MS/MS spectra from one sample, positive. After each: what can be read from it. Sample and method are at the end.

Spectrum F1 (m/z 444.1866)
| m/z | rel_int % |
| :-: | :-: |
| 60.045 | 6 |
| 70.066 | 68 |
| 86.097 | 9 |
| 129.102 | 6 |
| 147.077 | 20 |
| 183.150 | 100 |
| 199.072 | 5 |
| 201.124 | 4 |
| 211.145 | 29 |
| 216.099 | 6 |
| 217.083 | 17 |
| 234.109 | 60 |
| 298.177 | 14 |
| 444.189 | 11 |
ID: By mass alone: 147.077 C5H11N2O3+, 129.102 C6H13N2O+, 86.097 C5H12N+, 70.066 C4H8N+. Often a marker: 70.066 (proline immonium); isomers are possible. No confident formula. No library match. Retention 5.3 min.

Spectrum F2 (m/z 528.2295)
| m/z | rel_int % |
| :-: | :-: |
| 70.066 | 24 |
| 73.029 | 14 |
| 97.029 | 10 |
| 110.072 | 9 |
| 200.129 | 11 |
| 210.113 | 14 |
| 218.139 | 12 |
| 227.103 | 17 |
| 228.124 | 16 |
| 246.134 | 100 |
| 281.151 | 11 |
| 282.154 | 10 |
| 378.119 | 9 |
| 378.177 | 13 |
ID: Best ion formula, uncertain: C21H38NO14+. Confidence 0.56. Retention 5.3 min.
Peaks: m/z 378.177 C16H28NO9+; m/z 246.134 C11H20NO5+; m/z 228.124 C11H18NO4+; m/z 218.139 C10H20NO4+; m/z 210.113 C11H16NO3+; m/z 200.129 C10H18NO3+; m/z 97.029 C5H5O2+; m/z 73.029 C3H5O2+; m/z 70.066 C4H8N+

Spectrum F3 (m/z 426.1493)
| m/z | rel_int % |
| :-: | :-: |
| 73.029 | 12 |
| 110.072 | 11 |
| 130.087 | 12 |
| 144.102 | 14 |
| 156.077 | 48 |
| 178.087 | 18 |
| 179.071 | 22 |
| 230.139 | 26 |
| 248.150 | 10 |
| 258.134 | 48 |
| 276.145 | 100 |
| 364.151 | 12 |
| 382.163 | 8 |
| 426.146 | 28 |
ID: By mass alone: 156.077 C6H10N3O2+, 144.102 C7H14NO2+, 130.087 C6H12NO2+, 110.072 C5H8N3+, 73.029 C3H5O2+. No confident formula. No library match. Retention 5.4 min.

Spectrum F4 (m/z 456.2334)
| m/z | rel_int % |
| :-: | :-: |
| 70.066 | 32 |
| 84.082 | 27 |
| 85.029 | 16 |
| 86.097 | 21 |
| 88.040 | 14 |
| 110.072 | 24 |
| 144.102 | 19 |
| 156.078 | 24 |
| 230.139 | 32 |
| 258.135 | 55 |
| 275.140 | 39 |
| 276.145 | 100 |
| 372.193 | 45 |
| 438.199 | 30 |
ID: Best ion formula, uncertain: C21H34N3O8+. Confidence 0.54. Retention 5.4 min.
Peaks: m/z 372.193 C20H26N3O4+; m/z 276.145 C12H22NO6+; m/z 275.140 C15H19N2O3+; m/z 258.135 C12H20NO5+; m/z 230.139 C11H20NO4+; m/z 156.078 C6H10N3O2+; m/z 144.102 C7H14NO2+; m/z 110.072 C5H8N3+; m/z 88.040 C3H6NO2+; m/z 86.097 C5H12N+; m/z 85.029 C4H5O2+; m/z 84.082 C5H10N+; m/z 70.066 C4H8N+

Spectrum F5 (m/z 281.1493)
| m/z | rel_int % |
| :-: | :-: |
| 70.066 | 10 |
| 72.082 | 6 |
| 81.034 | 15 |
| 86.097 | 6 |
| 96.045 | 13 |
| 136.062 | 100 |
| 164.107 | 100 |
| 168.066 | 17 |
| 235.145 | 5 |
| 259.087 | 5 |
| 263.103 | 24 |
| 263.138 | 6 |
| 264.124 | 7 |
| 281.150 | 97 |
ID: Likely formula C14H20N2O4 ([M+H]+, ion C14H21N2O4+). Confidence 0.86. Retention 5.4 min.
Peaks: m/z 281.150 C14H21N2O4+ precursor; m/z 264.124 C14H18NO4+; m/z 235.145 C13H19N2O2+; m/z 168.066 C8H10NO3+; m/z 164.107 C10H14NO+; m/z 96.045 C5H6NO+; m/z 86.097 C5H12N+; m/z 81.034 C5H5O+; m/z 72.082 C4H10N+; m/z 70.066 C4H8N+

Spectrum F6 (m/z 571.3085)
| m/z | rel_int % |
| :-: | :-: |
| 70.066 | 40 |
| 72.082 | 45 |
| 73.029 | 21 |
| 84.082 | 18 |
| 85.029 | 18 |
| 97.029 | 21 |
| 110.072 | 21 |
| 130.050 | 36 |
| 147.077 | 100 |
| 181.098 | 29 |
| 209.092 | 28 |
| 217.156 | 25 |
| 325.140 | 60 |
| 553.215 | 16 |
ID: By mass alone: 147.077 C5H11N2O3+, 130.050 C5H8NO3+, 85.029 C4H5O2+, 84.082 C5H10N+, 73.029 C3H5O2+, 70.066 C4H8N+. Often a marker: 84.082 (lysine or pipecolate immonium), 70.066 (proline immonium); isomers are possible. No confident formula. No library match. Retention 5.4 min.

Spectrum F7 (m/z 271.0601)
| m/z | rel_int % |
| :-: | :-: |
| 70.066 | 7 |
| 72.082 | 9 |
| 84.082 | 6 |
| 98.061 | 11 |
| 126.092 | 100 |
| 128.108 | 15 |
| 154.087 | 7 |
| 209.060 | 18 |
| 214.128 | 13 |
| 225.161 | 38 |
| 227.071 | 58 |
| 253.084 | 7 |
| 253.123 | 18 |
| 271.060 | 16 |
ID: Losses from the precursor: CO2 to 227.071. By mass alone: 154.087 C8H12NO2+, 126.092 C7H12NO+, 98.061 C5H8NO+, 84.082 C5H10N+, 70.066 C4H8N+. No confident formula. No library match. Retention 5.4 min.

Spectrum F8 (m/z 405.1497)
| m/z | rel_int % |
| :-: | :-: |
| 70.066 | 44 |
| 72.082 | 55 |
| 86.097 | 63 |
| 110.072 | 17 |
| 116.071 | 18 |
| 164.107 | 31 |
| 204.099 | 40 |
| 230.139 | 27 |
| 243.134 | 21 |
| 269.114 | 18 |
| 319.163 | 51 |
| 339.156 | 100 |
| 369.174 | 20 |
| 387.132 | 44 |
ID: Losses from the precursor: HCl to 369.174. By mass alone: 164.107 C10H14NO+, 116.071 C5H10NO2+, 110.072 C5H8N3+, 86.097 C5H12N+, 72.082 C4H10N+. Often a marker: 110.072 (histidine immonium), 86.097 (leucine or isoleucine immonium); isomers are possible. No confident formula. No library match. Retention 5.4 min.

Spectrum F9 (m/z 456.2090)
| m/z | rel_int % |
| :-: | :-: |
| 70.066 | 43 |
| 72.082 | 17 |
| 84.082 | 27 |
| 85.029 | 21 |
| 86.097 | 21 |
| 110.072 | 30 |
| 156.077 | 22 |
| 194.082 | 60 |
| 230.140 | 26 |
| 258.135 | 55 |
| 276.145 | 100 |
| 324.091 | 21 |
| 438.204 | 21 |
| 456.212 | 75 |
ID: By mass alone: 156.077 C6H10N3O2+, 110.072 C5H8N3+, 86.097 C5H12N+, 84.082 C5H10N+, 72.082 C4H10N+. Often a marker: 110.072 (histidine immonium), 86.097 (leucine or isoleucine immonium), 84.082 (lysine or pipecolate immonium); isomers are possible. No confident formula. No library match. Retention 5.4 min.

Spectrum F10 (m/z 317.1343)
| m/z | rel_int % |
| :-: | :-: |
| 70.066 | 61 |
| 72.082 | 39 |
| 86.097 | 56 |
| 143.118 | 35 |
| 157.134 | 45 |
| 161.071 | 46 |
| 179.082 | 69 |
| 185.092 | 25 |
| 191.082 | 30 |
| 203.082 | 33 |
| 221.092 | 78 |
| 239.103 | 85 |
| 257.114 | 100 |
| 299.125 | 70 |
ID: Losses from the precursor: H2O to 299.125, C2H4O2 to 257.114, C5H8O4 to 185.092. By mass alone: 157.134 C8H17N2O+, 143.118 C7H15N2O+, 86.097 C5H12N+, 72.082 C4H10N+, 70.066 C4H8N+. Often a marker: 86.097 (leucine or isoleucine immonium), 70.066 (proline immonium); isomers are possible. No confident formula. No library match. Retention 5.4 min.

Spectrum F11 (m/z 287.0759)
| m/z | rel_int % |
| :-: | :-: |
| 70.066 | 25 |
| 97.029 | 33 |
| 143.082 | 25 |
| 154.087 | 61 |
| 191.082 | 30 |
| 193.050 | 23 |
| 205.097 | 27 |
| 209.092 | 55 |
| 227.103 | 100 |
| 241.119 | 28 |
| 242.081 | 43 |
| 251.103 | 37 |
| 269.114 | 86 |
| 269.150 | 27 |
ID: By mass alone: 97.029 C5H5O2+, 70.066 C4H8N+. Often a marker: 70.066 (proline immonium); isomers are possible. No confident formula. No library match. Retention 5.4 min.

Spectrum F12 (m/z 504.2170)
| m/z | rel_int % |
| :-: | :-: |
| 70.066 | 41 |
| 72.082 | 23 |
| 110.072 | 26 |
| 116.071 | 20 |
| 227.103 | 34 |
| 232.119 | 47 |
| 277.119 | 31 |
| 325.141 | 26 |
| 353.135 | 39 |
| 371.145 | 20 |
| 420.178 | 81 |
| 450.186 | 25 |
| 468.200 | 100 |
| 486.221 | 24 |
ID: By mass alone: 116.071 C5H10NO2+, 110.072 C5H8N3+, 70.066 C4H8N+. Often a marker: 110.072 (histidine immonium), 70.066 (proline immonium); isomers are possible. No confident formula. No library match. Retention 5.5 min.

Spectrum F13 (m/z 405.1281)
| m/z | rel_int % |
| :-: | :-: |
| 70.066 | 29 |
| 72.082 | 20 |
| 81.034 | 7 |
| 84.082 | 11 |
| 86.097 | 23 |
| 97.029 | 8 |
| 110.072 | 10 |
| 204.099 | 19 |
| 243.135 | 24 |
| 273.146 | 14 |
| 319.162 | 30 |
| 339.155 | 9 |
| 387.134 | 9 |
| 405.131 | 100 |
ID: By mass alone: 110.072 C5H8N3+, 97.029 C5H5O2+, 86.097 C5H12N+, 84.082 C5H10N+, 81.034 C5H5O+, 72.082 C4H10N+, 70.066 C4H8N+. Often a marker: 110.072 (histidine immonium), 86.097 (leucine or isoleucine immonium), 84.082 (lysine or pipecolate immonium); isomers are possible. No confident formula. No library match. Retention 5.5 min.

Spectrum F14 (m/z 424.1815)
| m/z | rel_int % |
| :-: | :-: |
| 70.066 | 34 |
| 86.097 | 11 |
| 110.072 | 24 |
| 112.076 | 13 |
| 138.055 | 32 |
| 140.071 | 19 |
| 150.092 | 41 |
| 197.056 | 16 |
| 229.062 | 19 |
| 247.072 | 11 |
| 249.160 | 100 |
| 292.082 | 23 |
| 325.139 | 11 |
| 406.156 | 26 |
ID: By mass alone: 150.092 C9H12NO+, 140.071 C7H10NO2+, 138.055 C7H8NO2+, 112.076 C6H10NO+, 110.072 C5H8N3+, 86.097 C5H12N+, 70.066 C4H8N+. Often a marker: 110.072 (histidine immonium), 70.066 (proline immonium); isomers are possible. No confident formula. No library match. Retention 5.5 min.

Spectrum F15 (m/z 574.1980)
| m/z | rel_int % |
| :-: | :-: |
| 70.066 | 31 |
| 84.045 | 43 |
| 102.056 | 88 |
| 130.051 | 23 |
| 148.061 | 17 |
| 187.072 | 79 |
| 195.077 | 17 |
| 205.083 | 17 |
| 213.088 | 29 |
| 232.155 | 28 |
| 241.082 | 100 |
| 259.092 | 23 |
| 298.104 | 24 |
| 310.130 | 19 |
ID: Best ion formula, uncertain: C22H32N5O13+. Confidence 0.89. Retention 5.5 min.
Peaks: m/z 310.130 C15H20NO6+; m/z 298.104 C12H16N3O6+; m/z 259.092 C8H13N5O5+•; m/z 241.082 C10H13N2O5+; m/z 232.155 C11H22NO4+; m/z 213.088 C9H13N2O4+; m/z 205.083 C7H13N2O5+; m/z 195.077 C9H11N2O3+; m/z 187.072 C7H11N2O4+; m/z 148.061 C5H10NO4+; m/z 130.051 C5H8NO3+; m/z 102.056 C4H8NO2+; m/z 84.045 C4H6NO+; m/z 70.066 C4H8N+

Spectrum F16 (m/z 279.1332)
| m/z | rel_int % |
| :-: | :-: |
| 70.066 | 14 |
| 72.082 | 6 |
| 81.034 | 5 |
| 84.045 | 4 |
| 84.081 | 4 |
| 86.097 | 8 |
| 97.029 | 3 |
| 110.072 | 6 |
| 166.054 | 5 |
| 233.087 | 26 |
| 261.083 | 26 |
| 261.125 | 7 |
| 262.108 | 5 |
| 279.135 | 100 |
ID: Best ion formula, uncertain: C14H19N2O4+. This ion alone may not settle the call. Confidence 0.76. Retention 5.5 min.
Peaks: m/z 279.135 C14H19N2O4+ precursor; m/z 262.108 C14H16NO4+; m/z 261.125 C14H17N2O3+; m/z 166.054 C11H6N2+•; m/z 97.029 C5H5O2+; m/z 86.097 C5H12N+; m/z 84.081 C5H10N+; m/z 84.045 C4H6NO+; m/z 81.034 C5H5O+; m/z 72.082 C4H10N+; m/z 70.066 C4H8N+

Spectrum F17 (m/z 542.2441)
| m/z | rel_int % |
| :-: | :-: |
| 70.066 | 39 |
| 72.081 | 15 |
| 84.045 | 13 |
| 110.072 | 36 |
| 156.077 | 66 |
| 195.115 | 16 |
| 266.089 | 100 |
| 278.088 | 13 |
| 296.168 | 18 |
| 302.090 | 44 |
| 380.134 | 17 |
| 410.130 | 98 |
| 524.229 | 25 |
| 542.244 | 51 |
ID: By mass alone: 156.077 C6H10N3O2+, 110.072 C5H8N3+, 84.045 C4H6NO+, 72.081 C4H10N+, 70.066 C4H8N+. Often a marker: 110.072 (histidine immonium), 70.066 (proline immonium); isomers are possible. No confident formula. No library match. Retention 5.5 min.

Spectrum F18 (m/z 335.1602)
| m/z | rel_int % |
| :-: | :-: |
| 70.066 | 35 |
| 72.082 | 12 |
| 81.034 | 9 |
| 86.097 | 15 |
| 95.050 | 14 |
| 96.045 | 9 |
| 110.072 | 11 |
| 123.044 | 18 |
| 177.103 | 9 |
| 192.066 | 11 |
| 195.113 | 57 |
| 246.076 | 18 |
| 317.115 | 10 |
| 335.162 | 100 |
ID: By mass alone: 123.044 C7H7O2+, 110.072 C5H8N3+, 96.045 C5H6NO+, 95.050 C6H7O+, 86.097 C5H12N+, 81.034 C5H5O+, 72.082 C4H10N+, 70.066 C4H8N+. Often a marker: 110.072 (histidine immonium), 86.097 (leucine or isoleucine immonium), 70.066 (proline immonium); isomers are possible. Candidate ion formulas, none certain: C17H23N2O5+, score 0.44. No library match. Retention 5.5 min.

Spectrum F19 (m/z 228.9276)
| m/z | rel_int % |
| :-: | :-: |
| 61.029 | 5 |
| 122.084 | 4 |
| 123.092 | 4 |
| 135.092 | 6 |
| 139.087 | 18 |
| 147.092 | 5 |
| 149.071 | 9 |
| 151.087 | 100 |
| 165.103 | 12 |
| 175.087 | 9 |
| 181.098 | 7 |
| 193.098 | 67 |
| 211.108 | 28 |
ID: No confident formula. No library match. Retention 5.5 min.

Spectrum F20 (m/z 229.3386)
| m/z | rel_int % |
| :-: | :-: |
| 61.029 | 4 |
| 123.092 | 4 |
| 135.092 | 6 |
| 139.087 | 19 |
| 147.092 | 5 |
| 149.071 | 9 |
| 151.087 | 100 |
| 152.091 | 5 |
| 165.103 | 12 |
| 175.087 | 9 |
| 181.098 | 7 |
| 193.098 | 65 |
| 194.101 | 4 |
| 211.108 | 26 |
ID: No confident formula. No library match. Retention 5.5 min.

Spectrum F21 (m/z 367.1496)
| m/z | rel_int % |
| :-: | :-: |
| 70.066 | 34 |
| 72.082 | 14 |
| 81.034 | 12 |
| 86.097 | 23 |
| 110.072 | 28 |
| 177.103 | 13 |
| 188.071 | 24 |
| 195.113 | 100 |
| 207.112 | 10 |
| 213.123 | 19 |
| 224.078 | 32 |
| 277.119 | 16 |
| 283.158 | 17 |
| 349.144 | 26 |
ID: Candidate ion formulas, none certain: C17H23N2O7+, score 0.83. Assuming C17H23N2O7+: assigned ions: 277.119 C14H17N2O4+, 224.078 C7H14NO7+, 195.113 C10H15N2O2+, 188.071 C11H10NO2+, 177.103 C10H13N2O+, 86.097 C5H12N+, 81.034 C5H5O+, 72.082 C4H10N+, 70.066 C4H8N+. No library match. Retention 5.5 min.

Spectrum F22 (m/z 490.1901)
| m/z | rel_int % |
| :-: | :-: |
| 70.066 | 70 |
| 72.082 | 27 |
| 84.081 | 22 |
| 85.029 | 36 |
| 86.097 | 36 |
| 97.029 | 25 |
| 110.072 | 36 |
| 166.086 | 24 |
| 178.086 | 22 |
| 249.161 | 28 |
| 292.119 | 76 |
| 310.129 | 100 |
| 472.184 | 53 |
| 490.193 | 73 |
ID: Best ion formula, uncertain: C21H32NO12+. This scan alone may not settle the call. Confidence 0.58. Retention 5.5 min.
Peaks: m/z 490.193 C21H32NO12+ precursor; m/z 472.184 C21H30NO11+; m/z 310.129 C15H20NO6+; m/z 292.119 C15H18NO5+; m/z 178.086 C10H12NO2+; m/z 166.086 C9H12NO2+; m/z 97.029 C5H5O2+; m/z 86.097 C5H12N+; m/z 85.029 C4H5O2+; m/z 84.081 C5H10N+; m/z 72.082 C4H10N+; m/z 70.066 C4H8N+
Candidates for C21H31NO12 [M+H]+, with the chance of each: O=C(O)C(Cc1ccccc1)NCC1(O)OCC(O)C(OC2OC(CO)C(O)C(O)C2O)C1O: 0.13; O=C(O)C(Cc1ccccc1)NCC1(O)OC(CO)C(OC2OC(CO)C(O)C(O)C2O)C1O (in silico): 0.03; something else: 0.84

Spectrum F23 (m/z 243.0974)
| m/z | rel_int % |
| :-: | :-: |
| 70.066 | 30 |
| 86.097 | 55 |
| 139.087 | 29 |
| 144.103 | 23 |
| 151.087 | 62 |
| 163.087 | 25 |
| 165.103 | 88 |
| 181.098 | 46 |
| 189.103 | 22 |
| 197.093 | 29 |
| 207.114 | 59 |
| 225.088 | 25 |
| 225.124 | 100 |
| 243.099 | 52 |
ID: Ion formula C10H15N2O5+; adduct and structure open. Confidence 0.99. Retention 5.5 min.
Peaks: m/z 243.099 C10H15N2O5+ precursor; m/z 225.088 C10H13N2O4+; m/z 197.093 C9H13N2O3+; m/z 181.098 C9H13N2O2+; m/z 165.103 C9H13N2O+; m/z 163.087 C9H11N2O+; m/z 151.087 C8H11N2O+; m/z 144.103 C7H14NO2+; m/z 139.087 C7H11N2O+; m/z 86.097 C5H12N+; m/z 70.066 C4H8N+

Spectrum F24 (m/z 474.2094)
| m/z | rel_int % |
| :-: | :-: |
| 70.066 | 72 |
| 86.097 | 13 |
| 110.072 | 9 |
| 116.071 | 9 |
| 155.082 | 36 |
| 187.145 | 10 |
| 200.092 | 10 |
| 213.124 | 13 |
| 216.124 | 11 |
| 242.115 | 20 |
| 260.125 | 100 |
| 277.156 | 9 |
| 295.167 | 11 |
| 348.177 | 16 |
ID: By mass alone: 155.082 C7H11N2O2+, 116.071 C5H10NO2+, 110.072 C5H8N3+, 86.097 C5H12N+. No confident formula. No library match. Retention 5.6 min.

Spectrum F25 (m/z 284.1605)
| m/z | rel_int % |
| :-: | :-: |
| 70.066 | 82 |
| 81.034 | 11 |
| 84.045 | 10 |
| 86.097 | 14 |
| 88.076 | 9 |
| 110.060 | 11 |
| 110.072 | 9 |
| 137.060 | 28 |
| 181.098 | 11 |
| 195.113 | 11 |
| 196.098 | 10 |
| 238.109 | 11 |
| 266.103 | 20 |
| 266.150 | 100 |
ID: By mass alone: 137.060 C8H9O2+, 110.072 C5H8N3+, 110.060 C6H8NO+, 88.076 C4H10NO+, 86.097 C5H12N+, 84.045 C4H6NO+, 81.034 C5H5O+, 70.066 C4H8N+. Often a marker: 70.066 (proline immonium); isomers are possible. No confident formula. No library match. Retention 5.6 min.

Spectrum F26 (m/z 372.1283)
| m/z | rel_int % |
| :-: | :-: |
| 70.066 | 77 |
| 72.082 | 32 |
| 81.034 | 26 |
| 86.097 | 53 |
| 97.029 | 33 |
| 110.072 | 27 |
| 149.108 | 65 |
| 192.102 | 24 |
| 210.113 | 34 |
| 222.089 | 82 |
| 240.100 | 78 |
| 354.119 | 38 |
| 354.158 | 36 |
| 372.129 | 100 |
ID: Losses from the precursor: H2O to 354.119. By mass alone: 149.108 C9H13N2+, 110.072 C5H8N3+, 97.029 C5H5O2+, 86.097 C5H12N+, 81.034 C5H5O+. Often a marker: 110.072 (histidine immonium), 86.097 (leucine or isoleucine immonium); isomers are possible. No confident formula. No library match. Retention 5.6 min.

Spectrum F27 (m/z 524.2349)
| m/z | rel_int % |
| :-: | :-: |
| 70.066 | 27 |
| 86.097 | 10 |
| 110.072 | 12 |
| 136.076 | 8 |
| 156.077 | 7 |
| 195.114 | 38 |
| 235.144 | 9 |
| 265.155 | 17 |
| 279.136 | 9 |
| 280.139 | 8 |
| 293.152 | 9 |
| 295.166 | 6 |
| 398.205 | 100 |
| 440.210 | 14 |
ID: By mass alone: 156.077 C6H10N3O2+, 136.076 C8H10NO+, 110.072 C5H8N3+, 86.097 C5H12N+. Candidate ion formulas, none certain: C23H34N5O9+, score 0.08. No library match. Retention 5.6 min.

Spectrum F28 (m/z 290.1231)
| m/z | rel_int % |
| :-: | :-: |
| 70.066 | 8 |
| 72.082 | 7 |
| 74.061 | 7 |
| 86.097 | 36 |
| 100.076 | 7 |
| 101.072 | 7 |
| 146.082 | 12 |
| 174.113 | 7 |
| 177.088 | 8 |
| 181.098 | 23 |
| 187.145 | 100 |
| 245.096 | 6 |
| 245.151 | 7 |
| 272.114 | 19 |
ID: Best ion formula, uncertain: C12H20NO7+. This ion alone may not settle the call. Some main peaks are unassigned, so the spectrum may be mixed. Retention 5.6 min.

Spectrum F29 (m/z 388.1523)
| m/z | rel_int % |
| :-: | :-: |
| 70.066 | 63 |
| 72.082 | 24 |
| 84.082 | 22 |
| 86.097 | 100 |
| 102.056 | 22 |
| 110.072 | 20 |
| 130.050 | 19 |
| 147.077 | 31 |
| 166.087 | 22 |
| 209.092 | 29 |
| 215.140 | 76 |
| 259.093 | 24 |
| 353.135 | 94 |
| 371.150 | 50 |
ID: By mass alone: 147.077 C5H11N2O3+, 130.050 C5H8NO3+, 110.072 C5H8N3+, 102.056 C4H8NO2+, 86.097 C5H12N+, 84.082 C5H10N+, 70.066 C4H8N+. Often a marker: 110.072 (histidine immonium), 86.097 (leucine or isoleucine immonium), 84.082 (lysine or pipecolate immonium); isomers are possible. No confident formula. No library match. Retention 5.6 min.

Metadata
Source given for the study: cereal vinegar sediment (food)
Instrument: Q Exactive HF-X
Study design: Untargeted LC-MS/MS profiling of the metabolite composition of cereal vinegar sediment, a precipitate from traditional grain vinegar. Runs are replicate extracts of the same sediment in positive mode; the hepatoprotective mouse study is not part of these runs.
Method: positive mode, HSS T3, Q Exactive HF-X
Material: cereal vinegar sediment
Extract: 80% methanol
Data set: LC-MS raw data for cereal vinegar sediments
